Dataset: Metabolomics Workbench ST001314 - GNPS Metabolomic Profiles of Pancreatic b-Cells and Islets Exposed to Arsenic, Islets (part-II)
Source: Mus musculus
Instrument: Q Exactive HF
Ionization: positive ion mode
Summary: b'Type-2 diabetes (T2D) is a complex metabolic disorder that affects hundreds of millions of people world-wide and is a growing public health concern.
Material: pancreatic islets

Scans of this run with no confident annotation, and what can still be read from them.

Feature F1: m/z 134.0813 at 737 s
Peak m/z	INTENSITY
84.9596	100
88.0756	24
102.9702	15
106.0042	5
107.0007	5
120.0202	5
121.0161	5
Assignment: Ion formula probably C5H12NO3+. This ion alone may not settle the call. Much of the strong signal is not assigned to this ion.

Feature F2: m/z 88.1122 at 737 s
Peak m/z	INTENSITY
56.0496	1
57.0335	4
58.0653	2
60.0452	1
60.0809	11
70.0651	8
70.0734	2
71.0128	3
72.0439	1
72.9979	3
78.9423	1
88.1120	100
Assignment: Ion C5H14N+, likely [M+H]+ of C5H13N; structure open.

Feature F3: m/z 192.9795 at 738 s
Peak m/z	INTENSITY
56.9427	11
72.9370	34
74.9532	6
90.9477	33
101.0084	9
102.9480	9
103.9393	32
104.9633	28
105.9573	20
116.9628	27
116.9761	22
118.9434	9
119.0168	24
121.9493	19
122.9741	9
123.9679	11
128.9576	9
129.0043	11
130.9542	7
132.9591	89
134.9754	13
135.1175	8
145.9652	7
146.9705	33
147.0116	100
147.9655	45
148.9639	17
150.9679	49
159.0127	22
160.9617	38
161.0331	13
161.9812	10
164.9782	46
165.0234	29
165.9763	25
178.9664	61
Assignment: Likely inorganic or metal-containing ion. (p = 0.80)

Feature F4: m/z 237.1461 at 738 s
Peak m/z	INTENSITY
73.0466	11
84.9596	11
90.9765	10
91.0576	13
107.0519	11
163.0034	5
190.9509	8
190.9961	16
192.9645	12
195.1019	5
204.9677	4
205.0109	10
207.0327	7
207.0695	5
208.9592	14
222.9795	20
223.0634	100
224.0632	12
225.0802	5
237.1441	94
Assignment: Likely siloxane background ion. (p = 0.95)

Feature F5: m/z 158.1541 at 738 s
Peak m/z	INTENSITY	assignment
57.0701	3	C4H9+
58.0654	3	C3H8N+
72.0440	3	C3H6NO+ (C6H14 lost)
90.9766	10
102.0913	20	C5H12NO+ (C4H8 lost)
113.0187	6
114.0541	2
123.1171	1	C9H15+ (H2O + NH3 lost)
127.0345	11
130.9816	1
141.0006	1
144.9741	1
144.9981	1
158.1538	100	C9H20NO+ precursor
Assignment: Ion formula probably C9H20NO+. (p = 0.67)

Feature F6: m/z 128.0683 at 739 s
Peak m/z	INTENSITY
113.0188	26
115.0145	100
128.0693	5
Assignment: Composition C4H11NNaO2+; not identified further. This ion alone may not settle the call. Much of the strong signal is not assigned to this ion.

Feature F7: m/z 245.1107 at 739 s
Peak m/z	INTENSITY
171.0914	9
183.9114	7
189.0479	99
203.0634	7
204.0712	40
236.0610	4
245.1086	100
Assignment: Neutral losses: C4H8 to 189.0479. Candidate ion formulas, none certain: C14H17N2S+, score 0.93. Top candidate: [M+H]+ of C14H16N2S. If C14H17N2S+: fragment formulas: 203.0634 C11H11N2S+, 189.0479 C10H9N2S+, 171.0914 C11H11N2+.

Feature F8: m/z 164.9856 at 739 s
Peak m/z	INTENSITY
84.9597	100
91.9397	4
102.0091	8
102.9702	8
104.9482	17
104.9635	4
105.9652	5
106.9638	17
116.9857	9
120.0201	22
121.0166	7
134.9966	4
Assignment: Likely inorganic or metal-containing ion. (p = 0.80)

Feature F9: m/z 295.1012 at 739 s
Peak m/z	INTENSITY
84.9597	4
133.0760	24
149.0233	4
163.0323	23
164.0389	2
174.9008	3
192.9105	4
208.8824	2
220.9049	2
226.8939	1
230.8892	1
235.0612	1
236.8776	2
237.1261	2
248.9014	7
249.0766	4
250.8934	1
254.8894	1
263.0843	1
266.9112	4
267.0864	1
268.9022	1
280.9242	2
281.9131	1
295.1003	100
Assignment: Candidate ion formulas, none certain: C16H15N4S+, score 0.12.

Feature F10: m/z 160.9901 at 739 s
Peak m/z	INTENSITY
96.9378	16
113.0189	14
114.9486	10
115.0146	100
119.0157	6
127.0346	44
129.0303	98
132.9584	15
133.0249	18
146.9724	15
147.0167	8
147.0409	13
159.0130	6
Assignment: Probably not a sample metabolite as such: magnesium adduct ion, MgC7H5OS+. (p = 0.63)

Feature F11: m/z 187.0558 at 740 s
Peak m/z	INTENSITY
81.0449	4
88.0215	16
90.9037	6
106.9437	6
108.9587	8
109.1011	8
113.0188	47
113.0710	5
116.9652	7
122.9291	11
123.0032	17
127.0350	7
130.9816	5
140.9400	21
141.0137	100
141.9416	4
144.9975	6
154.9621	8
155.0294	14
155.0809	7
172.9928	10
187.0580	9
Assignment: Neutral losses: CH4O to 155.0294, C2H6O to 141.0137.

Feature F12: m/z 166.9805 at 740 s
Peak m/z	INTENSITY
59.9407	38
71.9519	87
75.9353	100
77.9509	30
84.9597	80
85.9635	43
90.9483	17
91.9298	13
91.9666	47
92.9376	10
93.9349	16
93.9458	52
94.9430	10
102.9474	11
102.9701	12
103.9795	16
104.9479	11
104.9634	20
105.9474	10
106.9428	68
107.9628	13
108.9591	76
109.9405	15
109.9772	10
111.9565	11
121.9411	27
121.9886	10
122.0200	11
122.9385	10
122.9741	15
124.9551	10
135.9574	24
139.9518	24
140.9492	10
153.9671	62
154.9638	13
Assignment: Likely inorganic or metal-containing ion. (p = 0.80)

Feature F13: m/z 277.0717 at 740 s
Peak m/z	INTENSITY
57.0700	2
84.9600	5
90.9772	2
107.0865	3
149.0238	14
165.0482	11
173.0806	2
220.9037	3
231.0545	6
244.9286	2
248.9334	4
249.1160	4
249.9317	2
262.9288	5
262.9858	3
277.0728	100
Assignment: No annotation.

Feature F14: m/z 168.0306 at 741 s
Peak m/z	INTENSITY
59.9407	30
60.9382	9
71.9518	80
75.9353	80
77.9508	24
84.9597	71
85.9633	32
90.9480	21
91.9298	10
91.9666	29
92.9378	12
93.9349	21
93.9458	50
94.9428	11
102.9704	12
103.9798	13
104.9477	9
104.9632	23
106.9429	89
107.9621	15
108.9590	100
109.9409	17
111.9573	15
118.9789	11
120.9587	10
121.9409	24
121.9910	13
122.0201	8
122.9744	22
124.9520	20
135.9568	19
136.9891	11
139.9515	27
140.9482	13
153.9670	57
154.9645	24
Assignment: Likely inorganic or metal-containing ion. (p = 0.80)

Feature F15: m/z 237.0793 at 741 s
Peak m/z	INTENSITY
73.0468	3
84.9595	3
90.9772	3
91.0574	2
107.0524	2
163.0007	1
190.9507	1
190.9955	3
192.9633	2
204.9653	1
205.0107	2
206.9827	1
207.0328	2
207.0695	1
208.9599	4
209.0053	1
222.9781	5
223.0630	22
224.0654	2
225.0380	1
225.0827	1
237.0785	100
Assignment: Likely siloxane background ion. (p = 0.95)

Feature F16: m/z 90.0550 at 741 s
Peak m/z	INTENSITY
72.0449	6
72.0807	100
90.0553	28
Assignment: Composition C3H8NO2+; not identified further.
